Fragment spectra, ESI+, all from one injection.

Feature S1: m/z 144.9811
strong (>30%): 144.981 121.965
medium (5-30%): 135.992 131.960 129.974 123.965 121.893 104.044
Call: Reads as inorganic or metal-containing ion. Confidence 0.80. RT = 13.4 min

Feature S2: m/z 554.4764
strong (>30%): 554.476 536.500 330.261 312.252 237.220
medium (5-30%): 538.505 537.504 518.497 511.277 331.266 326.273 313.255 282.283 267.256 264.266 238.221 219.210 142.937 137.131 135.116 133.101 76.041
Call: Tentatively CC(C)CCCCCCCCCCCC(=O)OC(CCCCCCCCCCC(C)C)CC(=O)NCC(=O)O or a related isomer (C33H63NO5, [M+H]+). Confidence 0.52. RT = 13.4 min.
Peak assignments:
  554.476 C33H64NO5+ (precursor)
  330.261 C18H36NO4+
  312.252 C18H34NO3+
  264.266 C18H34N+
  237.220 C16H29O+
  219.210 C16H27+
  137.131 C10H17+
  135.116 C10H15+
  133.101 C10H13+
Possible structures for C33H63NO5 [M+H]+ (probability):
  CC(C)CCCCCCCCCCCC(=O)OC(CCCCCCCCCCC(C)C)CC(=O)NCC(=O)O: 15%
  Topostin B-553, CCCCCCCCCCCCCC(CC(=O)NCC(=O)O)OC(=O)CCCCCCCCCCCC(C)C: 10%
  other: 75%

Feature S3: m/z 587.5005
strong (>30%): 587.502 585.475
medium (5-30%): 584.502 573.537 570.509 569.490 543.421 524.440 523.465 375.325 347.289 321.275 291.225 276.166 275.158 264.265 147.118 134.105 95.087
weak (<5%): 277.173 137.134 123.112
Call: Tentative composition C38H67O4+. This scan alone may not settle the call. RT = 13.5 min

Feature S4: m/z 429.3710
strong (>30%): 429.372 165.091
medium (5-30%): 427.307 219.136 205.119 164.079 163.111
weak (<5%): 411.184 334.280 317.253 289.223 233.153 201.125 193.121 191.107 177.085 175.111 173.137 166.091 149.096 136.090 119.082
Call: Ion formula C29H49O2+; adduct and structure open. This scan alone may not settle the call. Confidence 0.97. RT = 13.5 min.
Peak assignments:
  429.372 C29H49O2+ (precursor)
  233.153 C15H21O2+ loss of C14H28
  219.136 C14H19O2+
  193.121 C12H17O2+
  191.107 C12H15O2+
  175.111 C12H15O+
  165.091 C10H13O2+
  163.111 C11H15O+
  149.096 C10H13O+

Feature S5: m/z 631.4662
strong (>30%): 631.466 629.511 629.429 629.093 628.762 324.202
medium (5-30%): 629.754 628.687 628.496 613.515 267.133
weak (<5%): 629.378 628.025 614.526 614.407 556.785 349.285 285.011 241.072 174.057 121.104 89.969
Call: Tentative composition C40H64NaO4+. This ion alone may not settle the call. Much of the strong signal is not assigned to this ion. RT = 13.6 min

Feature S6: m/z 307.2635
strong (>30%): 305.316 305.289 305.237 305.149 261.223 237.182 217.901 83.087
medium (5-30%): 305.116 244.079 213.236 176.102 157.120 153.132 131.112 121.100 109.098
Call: Tentative composition C20H35O2+. This scan alone may not settle the call. Much of the strong signal is not assigned to this ion. RT = 13.6 min

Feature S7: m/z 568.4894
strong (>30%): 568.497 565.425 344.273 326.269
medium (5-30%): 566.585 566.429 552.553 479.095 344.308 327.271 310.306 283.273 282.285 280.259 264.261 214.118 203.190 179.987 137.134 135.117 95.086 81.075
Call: Tentative composition C34H66NO5+. RT = 13.7 min

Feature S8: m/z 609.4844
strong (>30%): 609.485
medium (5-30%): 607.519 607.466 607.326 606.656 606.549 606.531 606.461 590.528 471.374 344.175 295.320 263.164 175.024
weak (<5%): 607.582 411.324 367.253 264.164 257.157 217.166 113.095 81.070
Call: Tentative composition C40H65O4+. This scan alone may not settle the call. RT = 13.7 min

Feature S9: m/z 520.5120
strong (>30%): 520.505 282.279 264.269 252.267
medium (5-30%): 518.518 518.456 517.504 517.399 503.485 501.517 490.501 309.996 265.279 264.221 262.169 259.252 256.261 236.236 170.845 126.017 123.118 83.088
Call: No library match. Formula: undetermined. Mass differences fit NH3 to 503.485, CH2O to 490.501. By mass alone: 123.118 C9H15+. RT = 13.8 min

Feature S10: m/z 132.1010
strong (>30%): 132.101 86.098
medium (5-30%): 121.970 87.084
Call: Ion formula C6H14NO2+; adduct and structure open. This scan alone may not settle the call. RT = 13.8 min

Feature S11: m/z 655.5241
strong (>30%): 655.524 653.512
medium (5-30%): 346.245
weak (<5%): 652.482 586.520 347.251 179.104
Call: Reads as inorganic or metal-containing ion. This scan alone may not settle the call. Confidence 0.77. RT = 13.9 min

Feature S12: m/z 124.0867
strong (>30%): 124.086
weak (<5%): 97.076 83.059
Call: Ion formula C6H10N3+; adduct and structure open. This scan alone may not settle the call. Confidence 0.97. RT = 13.9 min.
Peak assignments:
  124.086 C6H10N3+ (precursor)
  97.076 C5H9N2+ loss of HCN
  83.059 C4H7N2+ loss of C2H3N

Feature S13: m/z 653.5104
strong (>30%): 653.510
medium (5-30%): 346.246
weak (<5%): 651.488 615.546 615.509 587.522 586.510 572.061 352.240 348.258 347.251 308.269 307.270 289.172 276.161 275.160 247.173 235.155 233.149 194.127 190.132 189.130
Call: Tentative composition C40H70NaO5+. This ion alone may not settle the call. RT = 13.9 min

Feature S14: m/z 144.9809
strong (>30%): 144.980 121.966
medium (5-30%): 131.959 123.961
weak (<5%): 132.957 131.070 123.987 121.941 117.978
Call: Reads as inorganic or metal-containing ion. Confidence 0.80. RT = 14.0 min

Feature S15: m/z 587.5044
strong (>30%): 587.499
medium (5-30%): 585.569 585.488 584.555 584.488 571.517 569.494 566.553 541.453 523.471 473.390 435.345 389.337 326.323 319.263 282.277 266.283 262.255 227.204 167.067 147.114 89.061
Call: Tentative composition C38H67O4+. This scan alone may not settle the call. RT = 14.0 min

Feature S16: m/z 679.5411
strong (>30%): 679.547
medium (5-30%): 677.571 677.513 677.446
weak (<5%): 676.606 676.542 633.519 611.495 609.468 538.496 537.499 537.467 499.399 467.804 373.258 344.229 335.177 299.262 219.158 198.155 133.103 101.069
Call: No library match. Formula: undetermined. RT = 14.1 min

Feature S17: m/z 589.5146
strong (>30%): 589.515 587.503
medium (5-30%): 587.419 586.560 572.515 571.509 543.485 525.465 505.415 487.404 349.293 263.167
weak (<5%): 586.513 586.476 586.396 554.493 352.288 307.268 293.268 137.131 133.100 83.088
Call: Tentative composition C38H69O4+. This scan alone may not settle the call. RT = 14.3 min

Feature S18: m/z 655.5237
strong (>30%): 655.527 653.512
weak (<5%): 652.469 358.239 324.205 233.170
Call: Tentative composition C40H72NaO5+. This scan alone may not settle the call. RT = 14.3 min

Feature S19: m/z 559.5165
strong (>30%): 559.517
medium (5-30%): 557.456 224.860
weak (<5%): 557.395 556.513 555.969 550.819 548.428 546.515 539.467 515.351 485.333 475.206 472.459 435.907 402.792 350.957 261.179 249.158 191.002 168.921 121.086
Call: Tentative composition C34H68N2NaO2+. This ion alone may not settle the call. RT = 14.3 min

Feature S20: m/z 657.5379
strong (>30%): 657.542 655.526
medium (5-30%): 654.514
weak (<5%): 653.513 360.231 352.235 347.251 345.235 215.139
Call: Tentative composition C46H73S+. This scan alone may not settle the call. RT = 14.4 min

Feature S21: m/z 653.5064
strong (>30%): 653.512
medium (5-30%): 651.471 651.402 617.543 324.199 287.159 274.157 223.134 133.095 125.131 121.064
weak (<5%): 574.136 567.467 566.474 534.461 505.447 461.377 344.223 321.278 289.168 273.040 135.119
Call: Tentative composition C40H70NaO5+. This ion alone may not settle the call. RT = 14.4 min

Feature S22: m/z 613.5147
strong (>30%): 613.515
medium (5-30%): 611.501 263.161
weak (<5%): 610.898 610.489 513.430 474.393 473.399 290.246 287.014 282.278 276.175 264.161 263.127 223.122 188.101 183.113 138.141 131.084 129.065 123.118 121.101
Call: Tentative composition C40H69O4+. This scan alone may not settle the call. RT = 14.5 min

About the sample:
Sample origin: Mus musculus
Instrument: maXis
Run details: extract: ethanol-water (9:1); health: FVB, NASH driven HCC; time: 5 months; material: feces; treatment: high-fat diet; antibiotics: none; strain: FVB; method: reverse phase C18, ESI positive, maXis Impact HD
Data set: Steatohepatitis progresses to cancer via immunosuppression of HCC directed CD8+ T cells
